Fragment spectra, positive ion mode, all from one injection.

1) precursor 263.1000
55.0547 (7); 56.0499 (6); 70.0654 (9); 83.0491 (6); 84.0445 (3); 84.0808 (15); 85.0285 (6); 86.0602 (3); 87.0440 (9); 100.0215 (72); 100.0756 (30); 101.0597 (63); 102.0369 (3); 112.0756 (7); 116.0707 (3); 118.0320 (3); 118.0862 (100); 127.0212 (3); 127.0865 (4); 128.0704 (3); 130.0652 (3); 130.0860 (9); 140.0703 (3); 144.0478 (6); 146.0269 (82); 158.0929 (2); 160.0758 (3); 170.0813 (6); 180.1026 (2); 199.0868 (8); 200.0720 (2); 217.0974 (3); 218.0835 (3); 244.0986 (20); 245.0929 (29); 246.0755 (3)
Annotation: Low-mass fragments fit 170.0813 C8H12NO3+, 130.0860 C6H12NO2+, 118.0862 C5H12NO2+, 112.0756 C6H10NO+, 101.0597 C5H9O2+, 100.0756 C5H10NO+, 87.0440 C4H7O2+, 85.0285 C4H5O2+, 84.0808 C5H10N+, 83.0491 C5H7O+, 70.0654 C4H8N+, 56.0499 C3H6N+, 55.0547 C4H7+. Possible markers: 84.0808 (lysine or pipecolate immonium). RT = 0.4 min

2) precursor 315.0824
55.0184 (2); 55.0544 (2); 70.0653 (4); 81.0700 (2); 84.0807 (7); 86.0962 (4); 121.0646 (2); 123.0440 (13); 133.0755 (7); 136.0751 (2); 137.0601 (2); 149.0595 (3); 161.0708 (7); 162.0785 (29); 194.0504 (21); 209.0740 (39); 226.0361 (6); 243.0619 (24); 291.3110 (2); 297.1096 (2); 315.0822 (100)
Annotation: Low-mass fragments fit 123.0440 C7H7O2+, 121.0646 C8H9O+, 86.0962 C5H12N+, 84.0807 C5H10N+, 70.0653 C4H8N+. Possible markers: 84.0807 (lysine or pipecolate immonium). Candidate ion formulas, none certain: C13H19N2O3S2+, score 0.44. RT = 2.6 min

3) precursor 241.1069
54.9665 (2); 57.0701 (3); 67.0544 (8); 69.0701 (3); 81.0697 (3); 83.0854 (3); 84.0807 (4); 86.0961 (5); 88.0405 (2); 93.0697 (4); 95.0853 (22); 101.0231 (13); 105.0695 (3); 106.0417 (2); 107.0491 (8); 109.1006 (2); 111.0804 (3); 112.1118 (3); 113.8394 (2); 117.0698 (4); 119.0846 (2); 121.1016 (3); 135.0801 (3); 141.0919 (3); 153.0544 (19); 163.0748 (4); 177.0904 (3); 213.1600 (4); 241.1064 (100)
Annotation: Neutral losses: CH2O2 + H2O to 177.0904. Low-mass fragments fit 153.0544 C8H9O3+, 135.0801 C9H11O+, 121.1016 C9H13+, 117.0698 C9H9+, 111.0804 C7H11O+, 109.1006 C8H13+, 107.0491 C7H7O+, 105.0695 C8H9+, 101.0231 C4H5O3+, 95.0853 C7H11+, 93.0697 C7H9+, 86.0961 C5H12N+, 84.0807 C5H10N+, 83.0854 C6H11+, 81.0697 C6H9+, 69.0701 C5H9+, 67.0544 C5H7+, 57.0701 C4H9+. Possible markers: 86.0961 (leucine or isoleucine immonium), 84.0807 (lysine or pipecolate immonium). RT = 3.2 min

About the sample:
Organism: Mus musculus
Instrument: Q Exactive
Study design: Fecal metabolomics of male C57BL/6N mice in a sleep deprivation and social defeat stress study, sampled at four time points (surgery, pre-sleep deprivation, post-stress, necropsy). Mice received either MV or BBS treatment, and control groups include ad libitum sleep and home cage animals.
Treatment: BBS (control)
Time: surgery
Material: stool
Latitude and longitude as deposited: 42.06 N, 87.67 W
Method: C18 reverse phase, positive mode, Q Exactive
Extract: methanol-water (1:1)
Strain: C57BL/6N
Sleep: ad libitum
Project: ONR Primary - Stool
Repository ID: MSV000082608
